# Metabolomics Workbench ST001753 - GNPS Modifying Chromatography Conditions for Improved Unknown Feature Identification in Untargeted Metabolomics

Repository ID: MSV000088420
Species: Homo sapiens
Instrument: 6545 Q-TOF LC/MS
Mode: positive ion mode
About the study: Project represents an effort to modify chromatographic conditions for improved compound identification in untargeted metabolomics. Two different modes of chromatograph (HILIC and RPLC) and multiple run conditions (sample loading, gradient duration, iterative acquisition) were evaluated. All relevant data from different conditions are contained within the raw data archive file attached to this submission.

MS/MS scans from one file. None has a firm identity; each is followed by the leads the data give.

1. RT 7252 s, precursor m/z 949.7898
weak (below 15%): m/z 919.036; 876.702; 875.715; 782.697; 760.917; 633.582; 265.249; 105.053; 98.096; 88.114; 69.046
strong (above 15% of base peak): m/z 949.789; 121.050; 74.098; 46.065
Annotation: Low-mass fragments fit 98.096 C6H12N+, 69.046 C3H5N2+, 46.065 C2H8N+.

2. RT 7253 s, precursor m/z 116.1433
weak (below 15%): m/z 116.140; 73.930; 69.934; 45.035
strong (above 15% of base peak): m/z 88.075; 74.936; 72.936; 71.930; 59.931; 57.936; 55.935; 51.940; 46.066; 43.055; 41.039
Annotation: Ion C7H18N+, likely [M+H]+ of C7H17N; structure open. Much of the strong signal is not assigned to this ion.

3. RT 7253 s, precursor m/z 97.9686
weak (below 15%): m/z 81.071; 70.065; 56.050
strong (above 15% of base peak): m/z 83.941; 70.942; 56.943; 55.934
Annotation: Reads as inorganic or metal-containing ion. (p = 0.80)

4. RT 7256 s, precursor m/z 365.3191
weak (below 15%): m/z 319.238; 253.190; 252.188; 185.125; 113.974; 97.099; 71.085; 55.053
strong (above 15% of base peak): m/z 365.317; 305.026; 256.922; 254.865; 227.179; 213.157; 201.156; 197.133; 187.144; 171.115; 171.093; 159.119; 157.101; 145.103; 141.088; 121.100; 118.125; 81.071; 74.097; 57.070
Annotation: Ion formula probably C27H41+.

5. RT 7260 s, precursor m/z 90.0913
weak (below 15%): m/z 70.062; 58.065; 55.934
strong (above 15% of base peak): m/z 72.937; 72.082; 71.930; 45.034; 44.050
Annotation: Ion C4H12NO+, likely [M+H]+ of C4H11NO; structure open.

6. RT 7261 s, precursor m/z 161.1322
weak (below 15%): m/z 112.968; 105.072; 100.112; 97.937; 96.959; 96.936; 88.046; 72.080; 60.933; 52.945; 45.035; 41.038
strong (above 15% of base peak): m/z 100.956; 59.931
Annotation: Low-mass fragments fit 41.038 C3H5+.

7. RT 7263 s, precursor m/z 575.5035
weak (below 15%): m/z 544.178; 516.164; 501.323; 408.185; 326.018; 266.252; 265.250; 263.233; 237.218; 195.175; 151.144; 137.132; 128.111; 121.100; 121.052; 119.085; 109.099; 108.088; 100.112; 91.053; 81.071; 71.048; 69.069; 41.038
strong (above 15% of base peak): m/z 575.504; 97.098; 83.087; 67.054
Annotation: Ion formula probably C37H67O4+.

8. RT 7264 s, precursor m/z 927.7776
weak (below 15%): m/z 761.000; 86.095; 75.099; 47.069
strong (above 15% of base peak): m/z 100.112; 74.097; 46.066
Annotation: Low-mass fragments fit 100.112 C6H14N+, 74.097 C4H12N+, 46.066 C2H8N+.
